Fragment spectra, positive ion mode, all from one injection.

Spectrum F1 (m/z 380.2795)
++++ 70-100%: 102.1277 [C6H16N+]. ++ 10-30%: 331.2077 / 337.2151. + 0-10%: 60.0816 [C3H10N+] / 88.1155 / 149.0233 [C8H5O3+] / 150.0316 / 205.0848 / 219.0549 / 271.1523 / 293.2249 / 337.2417.
Interpretation: Ion formula probably C22H38NO4+. tR 7.4 min.

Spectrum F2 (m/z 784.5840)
++++ 70-100%: 784.5815 [C42H84NNaO8P+ (precursor)]. ++ 10-30%: 601.5159 / 725.5090 [C39H75NaO8P+]. + 0-10%: 146.9810 [C2H5NaO4P+] / 455.2518 / 574.5159 / 579.5342 / 610.5892 [C40H77NNaO+] / 782.0775.
Interpretation: Tentatively the lipid PC 34:0 (C42H84NO8P, [M+Na]+). tR 7.1 min.

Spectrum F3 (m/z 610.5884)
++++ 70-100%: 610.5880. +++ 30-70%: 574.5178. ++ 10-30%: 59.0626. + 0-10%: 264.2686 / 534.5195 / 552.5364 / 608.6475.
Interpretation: Likely inorganic or metal-containing ion. tR 7.0 min.

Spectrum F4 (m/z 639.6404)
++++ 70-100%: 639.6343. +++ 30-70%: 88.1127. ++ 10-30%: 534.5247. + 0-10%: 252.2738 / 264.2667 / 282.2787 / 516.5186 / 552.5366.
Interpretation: Likely inorganic or metal-containing ion. A better scan would help confirm this. tR 7.1 min.

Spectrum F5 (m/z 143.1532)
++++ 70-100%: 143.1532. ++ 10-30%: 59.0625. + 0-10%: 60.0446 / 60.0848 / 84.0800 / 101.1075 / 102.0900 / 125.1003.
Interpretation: Ion C8H19N2+, likely [M+H]+ of C8H18N2; structure open. tR 6.8 min.

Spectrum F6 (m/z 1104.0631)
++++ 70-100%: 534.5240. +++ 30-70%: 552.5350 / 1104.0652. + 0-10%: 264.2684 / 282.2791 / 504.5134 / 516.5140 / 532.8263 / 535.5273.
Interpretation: Ion formula probably C70H139N2O6+. Much of the strong signal is not assigned to this ion. tR 7.2 min.

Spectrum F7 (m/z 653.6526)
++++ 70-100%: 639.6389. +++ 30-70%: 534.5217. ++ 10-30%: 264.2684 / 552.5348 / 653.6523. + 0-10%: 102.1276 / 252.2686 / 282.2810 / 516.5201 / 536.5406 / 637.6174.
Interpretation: By mass alone: 102.1276 C6H16N+. Ranked ion formulas (unconfirmed): C41H85N2O3+, score 0.11. tR 7.1 min.

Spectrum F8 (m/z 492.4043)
++++ 70-100%: 102.1268. +++ 30-70%: 380.2701 / 492.4039 [C30H54NO4+ (precursor)]. ++ 10-30%: 363.1715 / 475.2901. + 0-10%: 60.0833 / 88.1136 / 101.1065 / 149.0228 [C8H5O3+] / 167.0390 / 195.1261 / 205.0836 / 251.0475 / 251.0853 / 279.0968 / 279.1581 / 307.1112 / 307.1993 / 338.9701 / 356.9825 / 363.2392 / 363.2674 / 363.3151 / 380.1748 / 380.2119 / 380.3254 / 380.3477 / 380.3637 / 382.3934 / 387.0234 / 391.2859 / 419.2241 / 419.2394 / 429.1187 / 475.3127 / 475.3409.
Interpretation: Ion formula probably C30H54NO4+. The call may need more than this one scan. tR 7.0 min.

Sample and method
Source: Mus musculus
Material: lipid standards
Run type: standard
Method: QTOF positive mode
Study: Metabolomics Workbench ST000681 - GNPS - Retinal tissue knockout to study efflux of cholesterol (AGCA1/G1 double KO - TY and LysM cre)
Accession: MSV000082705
